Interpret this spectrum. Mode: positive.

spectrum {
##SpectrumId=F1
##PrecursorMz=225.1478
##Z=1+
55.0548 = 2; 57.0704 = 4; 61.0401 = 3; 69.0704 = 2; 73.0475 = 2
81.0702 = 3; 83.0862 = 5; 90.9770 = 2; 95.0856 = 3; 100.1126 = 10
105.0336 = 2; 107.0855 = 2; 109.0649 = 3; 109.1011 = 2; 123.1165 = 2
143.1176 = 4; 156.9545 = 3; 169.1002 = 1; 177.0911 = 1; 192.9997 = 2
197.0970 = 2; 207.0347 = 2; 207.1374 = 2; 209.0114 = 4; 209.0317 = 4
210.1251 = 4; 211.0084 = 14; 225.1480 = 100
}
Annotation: Tentative composition C13H21O3+. This ion alone may not settle the call. The spectrum may be mixed. RT 6.6 min. Energy setting: 40.

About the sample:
Source: Triticum aestivum
MS platform: Thermo Q Exactive HF-X Orbitrap
Method: positive polarity, C18
Extract: 80% methanol
Material: grain
Strain: Zhengmai 7698
Sample metadata: cultivar: ZM7698; chromatography: Reversed phase; Thermo Hypersil GOLD C18 (100 x 2.1mm, 1.9um)
Title: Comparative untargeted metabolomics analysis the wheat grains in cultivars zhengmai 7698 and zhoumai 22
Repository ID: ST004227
